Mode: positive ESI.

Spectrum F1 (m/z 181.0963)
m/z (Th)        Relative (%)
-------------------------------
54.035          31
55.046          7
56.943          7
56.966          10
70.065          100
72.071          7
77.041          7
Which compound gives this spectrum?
Ion formula C9H13N2O2+; adduct and structure open. This scan alone may not settle the call. RT 37 s.
Annotated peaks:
  m/z 70.065 C4H8N+
  m/z 54.035 C3H4N+

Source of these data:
Source: Antarctic bacteria
Acquired on: Agilent QTOF
Medium: YES
Dataset: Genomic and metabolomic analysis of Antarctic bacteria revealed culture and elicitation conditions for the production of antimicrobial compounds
Keywords: Metabolome, Antarctic, Bacteria
Accession: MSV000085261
